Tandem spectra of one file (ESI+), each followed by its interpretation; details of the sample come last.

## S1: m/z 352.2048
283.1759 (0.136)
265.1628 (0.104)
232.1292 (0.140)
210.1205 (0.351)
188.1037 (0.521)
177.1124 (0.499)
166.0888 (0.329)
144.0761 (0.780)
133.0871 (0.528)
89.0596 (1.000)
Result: By mass alone: 144.0761 C5H10N3O2+, 89.0596 C4H9O2+. Formula: undetermined. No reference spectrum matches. Retention 3.3 min.

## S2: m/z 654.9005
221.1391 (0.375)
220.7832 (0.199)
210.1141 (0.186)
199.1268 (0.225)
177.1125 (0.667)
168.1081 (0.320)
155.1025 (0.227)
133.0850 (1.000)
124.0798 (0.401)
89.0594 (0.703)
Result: By mass alone: 89.0594 C4H9O2+. Formula: undetermined. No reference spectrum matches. Retention 4.4 min.

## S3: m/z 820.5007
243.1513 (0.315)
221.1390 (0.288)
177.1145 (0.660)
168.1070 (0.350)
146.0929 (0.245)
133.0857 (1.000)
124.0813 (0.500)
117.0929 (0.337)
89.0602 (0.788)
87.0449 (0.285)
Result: By mass alone: 89.0602 C4H9O2+, 87.0449 C4H7O2+. Formula: undetermined. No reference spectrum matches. Retention 4.5 min.

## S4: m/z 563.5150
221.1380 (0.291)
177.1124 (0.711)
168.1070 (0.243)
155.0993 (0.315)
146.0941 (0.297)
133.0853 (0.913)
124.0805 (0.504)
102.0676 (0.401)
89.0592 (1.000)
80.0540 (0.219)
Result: By mass alone: 89.0592 C4H9O2+. Formula: undetermined. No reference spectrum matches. Retention 4.5 min.

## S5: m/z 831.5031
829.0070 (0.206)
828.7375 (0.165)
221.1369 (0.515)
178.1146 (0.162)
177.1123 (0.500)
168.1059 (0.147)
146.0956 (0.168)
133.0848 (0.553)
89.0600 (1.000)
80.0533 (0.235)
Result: Ion formula probably C48H72NaO10+. A better scan would help confirm this. Confidence 0.86. Retention 4.5 min.
Candidates for C24H36O5 [2M+Na]+, with the chance of each: 3a-7,12-diketo-cholanic-acid, CC(CCC(=O)O)C1CCC2C3C(=O)CC4CC(O)CCC4(C)C3CC(=O)C12C, p=0.30 | 3alpha,11-Dihydroxy-12-oxo-5beta-chol-9(11)-en-24-oic Acid, CC(CCC(=O)O)C1CCC2C3CCC4CC(O)CCC4(C)C3=C(O)C(=O)C12C, p=0.08 | CC(CCC(=O)O)C1CC(=O)C2=C3CCC4CC(O)CCC4(C)C3CC(O)C21C, p=0.06 | 6,7-diketolithocholic acid, CC(CCC(=O)O)C1CCC2C3C(=O)C(=O)C4CC(O)CCC4(C)C3CCC12C, p=0.03 | none of these, p=0.53

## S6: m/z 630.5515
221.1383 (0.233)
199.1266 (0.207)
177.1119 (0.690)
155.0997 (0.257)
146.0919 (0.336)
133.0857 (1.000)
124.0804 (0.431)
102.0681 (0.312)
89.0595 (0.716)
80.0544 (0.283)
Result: By mass alone: 146.0919 C5H12N3O2+, 89.0595 C4H9O2+. Formula: undetermined. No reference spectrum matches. Retention 4.6 min.

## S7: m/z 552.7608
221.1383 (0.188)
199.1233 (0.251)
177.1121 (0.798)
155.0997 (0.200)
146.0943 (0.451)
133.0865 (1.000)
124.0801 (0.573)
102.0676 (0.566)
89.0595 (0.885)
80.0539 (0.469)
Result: By mass alone: 89.0595 C4H9O2+. Formula: undetermined. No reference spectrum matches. Retention 4.6 min.

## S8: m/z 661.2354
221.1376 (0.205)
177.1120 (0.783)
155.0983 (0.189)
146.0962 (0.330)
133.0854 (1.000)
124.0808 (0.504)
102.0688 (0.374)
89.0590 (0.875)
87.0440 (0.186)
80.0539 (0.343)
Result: By mass alone: 146.0962 C10H12N+, 89.0590 C4H9O2+, 87.0440 C4H7O2+. Formula: undetermined. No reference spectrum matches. Retention 4.6 min.

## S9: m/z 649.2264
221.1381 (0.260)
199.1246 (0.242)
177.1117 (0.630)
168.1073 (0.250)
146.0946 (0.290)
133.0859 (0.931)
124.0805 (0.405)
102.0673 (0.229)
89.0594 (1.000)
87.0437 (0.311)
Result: By mass alone: 89.0594 C4H9O2+, 87.0437 C4H7O2+. Formula: undetermined. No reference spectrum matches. Retention 4.6 min.

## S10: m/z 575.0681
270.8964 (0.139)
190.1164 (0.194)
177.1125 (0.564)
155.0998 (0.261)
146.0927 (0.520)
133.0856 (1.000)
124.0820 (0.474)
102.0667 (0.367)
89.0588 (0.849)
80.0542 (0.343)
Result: By mass alone: 89.0588 C4H9O2+. Formula: undetermined. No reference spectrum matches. Retention 4.6 min.

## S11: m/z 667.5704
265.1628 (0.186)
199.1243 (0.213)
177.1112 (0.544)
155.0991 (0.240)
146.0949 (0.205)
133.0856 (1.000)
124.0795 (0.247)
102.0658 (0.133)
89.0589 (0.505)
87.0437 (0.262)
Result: By mass alone: 89.0589 C4H9O2+, 87.0437 C4H7O2+. Formula: undetermined. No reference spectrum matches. Retention 4.6 min.

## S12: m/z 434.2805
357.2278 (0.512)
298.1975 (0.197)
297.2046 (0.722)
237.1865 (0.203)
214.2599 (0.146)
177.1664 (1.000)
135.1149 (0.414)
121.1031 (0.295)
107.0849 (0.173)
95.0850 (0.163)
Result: By mass alone: 107.0849 C8H11+, 95.0850 C7H11+. Formula: undetermined. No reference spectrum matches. Retention 5.8 min.

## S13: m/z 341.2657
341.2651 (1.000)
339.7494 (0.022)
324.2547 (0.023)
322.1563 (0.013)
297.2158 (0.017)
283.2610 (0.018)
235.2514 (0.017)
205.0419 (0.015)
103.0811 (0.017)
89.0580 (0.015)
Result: Ion formula probably C18H38NaO4+. Another ion of the same compound would help confirm this. Retention 6.8 min.

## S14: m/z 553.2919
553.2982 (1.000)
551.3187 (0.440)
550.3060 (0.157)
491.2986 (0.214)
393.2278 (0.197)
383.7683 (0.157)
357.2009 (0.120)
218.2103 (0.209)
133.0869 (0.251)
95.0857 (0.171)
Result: By mass alone: 95.0857 C7H11+. Formula: undetermined. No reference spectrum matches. Retention 6.8 min.

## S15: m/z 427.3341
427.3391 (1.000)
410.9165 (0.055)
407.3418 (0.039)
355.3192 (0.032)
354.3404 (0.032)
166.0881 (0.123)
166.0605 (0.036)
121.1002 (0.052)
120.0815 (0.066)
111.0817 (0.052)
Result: By mass alone: 121.1002 C9H13+, 120.0815 C8H10N+. Formula: undetermined. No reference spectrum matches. Retention 7.8 min.

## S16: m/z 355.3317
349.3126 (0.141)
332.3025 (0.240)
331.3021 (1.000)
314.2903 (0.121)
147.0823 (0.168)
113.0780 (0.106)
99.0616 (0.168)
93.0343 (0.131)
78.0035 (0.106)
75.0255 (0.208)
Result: By mass alone: 93.0343 C6H5O+. Formula: undetermined. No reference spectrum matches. Retention 7.8 min.

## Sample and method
Organism or sample type: Homo sapiens
Mass spectrometer: maXis impact HD
Sample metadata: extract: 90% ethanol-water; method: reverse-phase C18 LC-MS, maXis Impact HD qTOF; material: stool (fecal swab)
Study: American Gut Phase 1 - Metabolomics
